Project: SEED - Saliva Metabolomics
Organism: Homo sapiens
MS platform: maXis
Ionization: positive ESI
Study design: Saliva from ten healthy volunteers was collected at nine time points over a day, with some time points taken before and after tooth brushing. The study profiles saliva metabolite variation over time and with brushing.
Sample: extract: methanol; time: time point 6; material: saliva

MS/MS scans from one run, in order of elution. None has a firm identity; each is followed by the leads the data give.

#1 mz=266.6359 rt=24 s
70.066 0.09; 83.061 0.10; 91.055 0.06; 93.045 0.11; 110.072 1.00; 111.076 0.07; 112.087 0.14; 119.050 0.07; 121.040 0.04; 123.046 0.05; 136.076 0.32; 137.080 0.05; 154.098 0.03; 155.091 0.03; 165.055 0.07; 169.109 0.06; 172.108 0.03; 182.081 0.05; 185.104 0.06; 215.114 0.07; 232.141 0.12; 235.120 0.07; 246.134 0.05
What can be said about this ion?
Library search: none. Formula: undetermined.

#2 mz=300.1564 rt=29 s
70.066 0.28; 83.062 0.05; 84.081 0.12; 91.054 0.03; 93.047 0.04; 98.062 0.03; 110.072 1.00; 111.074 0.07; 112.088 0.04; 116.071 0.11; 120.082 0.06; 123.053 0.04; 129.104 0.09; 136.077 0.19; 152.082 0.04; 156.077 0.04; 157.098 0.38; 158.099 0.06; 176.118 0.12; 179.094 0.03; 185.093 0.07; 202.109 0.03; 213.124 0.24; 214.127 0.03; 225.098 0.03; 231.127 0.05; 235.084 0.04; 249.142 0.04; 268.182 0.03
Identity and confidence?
[M+H]+ of C13H21N3O5; a weak lead is Ser-Pro-Pro, NC(CO)C(=O)N1CCCC1C(=O)N1CCCC1C(=O)O or something close to it. Likely class: Polypeptides. (p = 0.63).
Structure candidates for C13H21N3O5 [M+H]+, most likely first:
Ser-Pro-Pro, NC(CO)C(=O)N1CCCC1C(=O)N1CCCC1C(=O)O: 0.63
not listed: 0.37
Peak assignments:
213.124 C10H17N2O3+ loss of C3H5NO2
185.093 C8H13N2O3+ loss of C5H9NO2
176.118 C10H14N3+ loss of C3H8O5
157.098 C7H13N2O2+ loss of C6H9NO3
136.077 C8H10NO+ loss of C5H12N2O4
129.104 C6H13N2O+ loss of C7H9NO4
120.082 C8H10N+ loss of C5H12N2O5
116.071 C5H10NO2+ loss of C8H12N2O3
112.088 C5H10N3+ loss of C8H12O5
110.072 C5H8N3+ loss of C8H14O5
84.081 C5H10N+
83.062 C4H7N2+
70.066 C4H8N+

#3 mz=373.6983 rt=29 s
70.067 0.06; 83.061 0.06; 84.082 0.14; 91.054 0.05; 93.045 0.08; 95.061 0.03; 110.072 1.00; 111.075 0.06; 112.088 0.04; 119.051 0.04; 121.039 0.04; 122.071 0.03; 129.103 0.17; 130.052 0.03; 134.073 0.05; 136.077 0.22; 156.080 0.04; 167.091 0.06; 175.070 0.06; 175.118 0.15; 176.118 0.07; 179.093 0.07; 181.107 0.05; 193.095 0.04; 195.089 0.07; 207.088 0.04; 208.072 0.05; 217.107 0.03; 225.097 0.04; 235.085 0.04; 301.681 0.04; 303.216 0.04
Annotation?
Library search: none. Formula: undetermined. Small ions: 84.082 C5H10N+, 83.061 C4H7N2+, 70.067 C4H8N+.

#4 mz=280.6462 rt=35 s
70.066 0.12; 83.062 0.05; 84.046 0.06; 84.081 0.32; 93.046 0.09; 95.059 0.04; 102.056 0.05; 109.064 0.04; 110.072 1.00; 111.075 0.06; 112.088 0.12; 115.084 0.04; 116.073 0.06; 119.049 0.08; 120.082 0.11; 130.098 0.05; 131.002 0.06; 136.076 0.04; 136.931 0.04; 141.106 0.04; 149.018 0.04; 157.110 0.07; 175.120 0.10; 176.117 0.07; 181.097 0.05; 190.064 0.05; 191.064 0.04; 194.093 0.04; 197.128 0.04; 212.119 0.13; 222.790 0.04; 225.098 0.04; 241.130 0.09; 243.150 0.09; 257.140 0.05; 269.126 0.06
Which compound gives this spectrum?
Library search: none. Formula: undetermined. Small ions: 70.066 C4H8N+.

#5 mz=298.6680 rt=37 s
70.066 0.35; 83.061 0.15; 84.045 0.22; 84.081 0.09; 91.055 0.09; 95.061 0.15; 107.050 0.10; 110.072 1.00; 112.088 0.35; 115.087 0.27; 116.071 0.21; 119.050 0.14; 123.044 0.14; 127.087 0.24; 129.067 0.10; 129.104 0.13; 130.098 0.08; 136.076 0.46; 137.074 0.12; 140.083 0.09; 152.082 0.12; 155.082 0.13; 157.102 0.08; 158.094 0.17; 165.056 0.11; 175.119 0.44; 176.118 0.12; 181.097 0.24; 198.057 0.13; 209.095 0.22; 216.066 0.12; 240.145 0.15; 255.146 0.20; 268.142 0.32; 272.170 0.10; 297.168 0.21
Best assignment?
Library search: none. Formula: undetermined. Small ions: 95.061 C5H7N2+, 84.081 C5H10N+, 84.045 C4H6NO+, 70.066 C4H8N+. Commonly read as 84.045 (glutamate or glutamine fragment), 70.066 (proline immonium), though other structures fit.

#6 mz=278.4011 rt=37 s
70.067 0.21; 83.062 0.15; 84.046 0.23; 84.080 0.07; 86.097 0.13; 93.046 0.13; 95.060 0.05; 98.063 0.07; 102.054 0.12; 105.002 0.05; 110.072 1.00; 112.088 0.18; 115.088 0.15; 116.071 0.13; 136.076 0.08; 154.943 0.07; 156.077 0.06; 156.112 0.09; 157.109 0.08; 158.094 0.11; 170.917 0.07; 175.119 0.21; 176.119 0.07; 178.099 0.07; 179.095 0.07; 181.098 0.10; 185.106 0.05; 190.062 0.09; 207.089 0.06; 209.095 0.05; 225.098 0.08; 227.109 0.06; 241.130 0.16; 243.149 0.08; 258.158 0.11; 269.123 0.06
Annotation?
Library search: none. Formula: undetermined. Small ions: 70.067 C4H8N+. Commonly read as 70.067 (proline immonium), though other structures fit.

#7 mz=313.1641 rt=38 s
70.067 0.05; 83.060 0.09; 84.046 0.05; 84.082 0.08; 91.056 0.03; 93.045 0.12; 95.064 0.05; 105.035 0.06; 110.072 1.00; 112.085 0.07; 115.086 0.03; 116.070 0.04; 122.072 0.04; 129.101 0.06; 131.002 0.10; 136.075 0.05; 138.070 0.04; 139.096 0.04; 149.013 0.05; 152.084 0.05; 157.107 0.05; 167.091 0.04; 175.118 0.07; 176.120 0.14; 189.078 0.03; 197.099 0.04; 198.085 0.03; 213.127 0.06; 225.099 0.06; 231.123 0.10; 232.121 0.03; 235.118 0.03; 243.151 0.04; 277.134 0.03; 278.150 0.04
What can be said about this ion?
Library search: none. Formula: undetermined. Small ions: 84.082 C5H10N+, 84.046 C4H6NO+, 70.067 C4H8N+.

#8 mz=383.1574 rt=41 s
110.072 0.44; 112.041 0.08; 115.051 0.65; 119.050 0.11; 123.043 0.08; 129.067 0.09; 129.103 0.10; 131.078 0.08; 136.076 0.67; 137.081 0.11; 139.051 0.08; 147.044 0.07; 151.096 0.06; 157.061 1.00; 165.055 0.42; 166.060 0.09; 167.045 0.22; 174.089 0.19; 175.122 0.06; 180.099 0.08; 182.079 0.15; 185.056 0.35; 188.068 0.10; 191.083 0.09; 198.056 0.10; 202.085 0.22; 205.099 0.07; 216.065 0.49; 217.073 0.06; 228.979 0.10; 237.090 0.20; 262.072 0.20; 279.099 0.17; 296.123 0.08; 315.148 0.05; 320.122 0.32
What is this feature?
[M+H]+ of C16H22N4O7; a weak lead is Ser-Asn-Tyr, NC(=O)CC(NC(=O)C(N)CO)C(=O)NC(Cc1ccc(O)cc1)C(=O)O or something close to it. Likely class: Polypeptides. (p = 0.69).
Structure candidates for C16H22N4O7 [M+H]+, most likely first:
Ser-Asn-Tyr, NC(=O)CC(NC(=O)C(N)CO)C(=O)NC(Cc1ccc(O)cc1)C(=O)O: 0.69
not listed: 0.31
Peak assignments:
320.122 C15H18N3O5+ loss of CH5NO2
296.123 C13H18N3O5+ loss of C3H5NO2
279.099 C13H15N2O5+ loss of C3H8N2O2
262.072 C13H12NO5+ loss of C3H11N3O2
216.065 C12H10NO3+ loss of C4H13N3O4
205.099 C11H13N2O2+ loss of C5H10N2O5
198.056 C12H8NO2+ loss of C4H15N3O5
191.083 C10H11N2O2+ loss of C6H12N2O5
188.068 C6H10N3O4+ loss of C10H13NO3
185.056 C7H9N2O4+ loss of C9H14N2O3
182.079 C4H12N3O5+
180.099 C5H14N3O4+
175.122 C11H15N2+
167.045 C7H7N2O3+
165.055 C9H9O3+
157.061 C6H9N2O3+
147.044 C9H7O2+
139.051 C6H7N2O2+
136.076 C8H10NO+
129.103 C6H13N2O+
129.067 C5H9N2O2+
119.050 C8H7O+
115.051 C4H7N2O2+
112.041 C5H6NO2+
110.072 C5H8N3+

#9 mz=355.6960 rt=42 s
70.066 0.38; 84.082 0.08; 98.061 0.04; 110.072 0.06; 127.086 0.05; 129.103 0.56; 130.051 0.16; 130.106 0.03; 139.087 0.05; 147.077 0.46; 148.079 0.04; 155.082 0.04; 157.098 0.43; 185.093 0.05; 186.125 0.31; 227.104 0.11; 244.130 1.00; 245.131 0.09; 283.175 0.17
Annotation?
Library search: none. Formula: undetermined. Small ions: 84.082 C5H10N+, 70.066 C4H8N+. Commonly read as 70.066 (proline immonium), though other structures fit.

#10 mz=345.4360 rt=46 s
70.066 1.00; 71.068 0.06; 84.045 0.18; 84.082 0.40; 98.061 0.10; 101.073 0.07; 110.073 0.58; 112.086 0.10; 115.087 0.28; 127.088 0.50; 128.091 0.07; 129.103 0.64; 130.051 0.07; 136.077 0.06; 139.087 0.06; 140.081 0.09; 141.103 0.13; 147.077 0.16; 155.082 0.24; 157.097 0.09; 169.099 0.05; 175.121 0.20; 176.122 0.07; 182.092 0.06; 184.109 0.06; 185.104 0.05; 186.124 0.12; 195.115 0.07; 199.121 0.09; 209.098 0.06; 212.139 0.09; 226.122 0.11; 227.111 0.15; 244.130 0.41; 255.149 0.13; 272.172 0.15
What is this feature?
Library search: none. Formula: undetermined. Small ions: 115.087 C5H11N2O+, 101.073 C4H9N2O+, 84.082 C5H10N+, 70.066 C4H8N+. Commonly read as 84.082 (lysine or pipecolate immonium), 70.066 (proline immonium), though other structures fit.

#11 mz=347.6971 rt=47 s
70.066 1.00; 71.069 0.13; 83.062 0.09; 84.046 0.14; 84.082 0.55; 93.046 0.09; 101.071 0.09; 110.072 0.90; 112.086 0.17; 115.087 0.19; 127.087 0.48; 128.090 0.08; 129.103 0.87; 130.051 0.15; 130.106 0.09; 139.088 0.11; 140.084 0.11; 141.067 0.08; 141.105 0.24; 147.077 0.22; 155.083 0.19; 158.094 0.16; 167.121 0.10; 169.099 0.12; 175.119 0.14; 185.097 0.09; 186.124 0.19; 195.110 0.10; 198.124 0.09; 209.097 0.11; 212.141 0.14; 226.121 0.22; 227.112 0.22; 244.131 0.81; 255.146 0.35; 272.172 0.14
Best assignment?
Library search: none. Formula: undetermined. Small ions: 115.087 C5H11N2O+, 101.071 C4H9N2O+, 84.082 C5H10N+, 84.046 C4H6NO+, 83.062 C4H7N2+, 70.066 C4H8N+. Commonly read as 84.082 (lysine or pipecolate immonium), 70.066 (proline immonium), though other structures fit.

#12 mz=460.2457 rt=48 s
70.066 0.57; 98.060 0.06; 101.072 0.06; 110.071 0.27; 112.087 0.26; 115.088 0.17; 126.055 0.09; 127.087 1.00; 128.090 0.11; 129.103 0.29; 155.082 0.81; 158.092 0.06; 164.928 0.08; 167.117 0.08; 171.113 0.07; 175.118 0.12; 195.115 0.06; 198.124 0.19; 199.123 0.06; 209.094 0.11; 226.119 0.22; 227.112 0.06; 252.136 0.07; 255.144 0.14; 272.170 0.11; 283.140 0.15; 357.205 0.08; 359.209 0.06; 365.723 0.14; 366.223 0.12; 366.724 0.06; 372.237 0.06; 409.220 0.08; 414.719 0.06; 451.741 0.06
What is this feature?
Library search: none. Formula: undetermined. Small ions: 115.088 C5H11N2O+, 101.072 C4H9N2O+, 70.066 C4H8N+. Commonly read as 70.066 (proline immonium), though other structures fit.

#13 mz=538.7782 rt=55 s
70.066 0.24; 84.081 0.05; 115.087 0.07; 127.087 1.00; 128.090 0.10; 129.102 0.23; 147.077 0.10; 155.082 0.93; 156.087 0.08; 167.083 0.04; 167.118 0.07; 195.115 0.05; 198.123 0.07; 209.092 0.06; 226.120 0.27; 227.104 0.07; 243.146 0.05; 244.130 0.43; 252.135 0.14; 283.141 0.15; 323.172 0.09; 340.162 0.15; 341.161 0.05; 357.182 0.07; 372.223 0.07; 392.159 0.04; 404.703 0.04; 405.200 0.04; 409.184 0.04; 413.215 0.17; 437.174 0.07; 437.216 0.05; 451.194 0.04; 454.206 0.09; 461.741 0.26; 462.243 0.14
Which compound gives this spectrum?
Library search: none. Formula: undetermined. Small ions: 115.087 C5H11N2O+, 84.081 C5H10N+, 70.066 C4H8N+. Commonly read as 70.066 (proline immonium), though other structures fit.

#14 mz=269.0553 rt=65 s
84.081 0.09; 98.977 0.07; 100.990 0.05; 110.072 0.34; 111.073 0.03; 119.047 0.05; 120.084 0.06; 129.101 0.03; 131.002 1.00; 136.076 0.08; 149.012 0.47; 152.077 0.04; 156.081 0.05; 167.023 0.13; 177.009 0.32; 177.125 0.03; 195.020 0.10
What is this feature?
Likely metal adduct ion. (p = 0.70)

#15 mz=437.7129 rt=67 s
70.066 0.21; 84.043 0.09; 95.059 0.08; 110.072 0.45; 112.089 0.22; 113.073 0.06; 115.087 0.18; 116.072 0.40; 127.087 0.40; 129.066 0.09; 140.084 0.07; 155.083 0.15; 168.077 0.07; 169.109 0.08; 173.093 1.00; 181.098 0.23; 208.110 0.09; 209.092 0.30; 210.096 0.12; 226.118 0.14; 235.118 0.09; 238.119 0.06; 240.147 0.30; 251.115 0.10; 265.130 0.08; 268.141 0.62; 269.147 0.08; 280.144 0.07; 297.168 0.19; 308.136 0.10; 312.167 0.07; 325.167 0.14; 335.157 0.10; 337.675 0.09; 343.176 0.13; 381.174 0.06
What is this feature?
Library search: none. Formula: undetermined. Small ions: 116.072 C5H10NO2+, 115.087 C5H11N2O+, 113.073 C5H9N2O+, 70.066 C4H8N+. Commonly read as 70.066 (proline immonium), though other structures fit.

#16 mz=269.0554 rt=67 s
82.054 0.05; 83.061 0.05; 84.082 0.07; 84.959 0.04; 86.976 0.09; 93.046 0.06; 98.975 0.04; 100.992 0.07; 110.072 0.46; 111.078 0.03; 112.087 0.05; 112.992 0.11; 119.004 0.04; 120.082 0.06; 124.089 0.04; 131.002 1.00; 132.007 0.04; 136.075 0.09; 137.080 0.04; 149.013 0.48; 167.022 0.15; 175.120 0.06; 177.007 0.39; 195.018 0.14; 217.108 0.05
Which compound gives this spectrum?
Likely metal adduct ion. (p = 0.70)
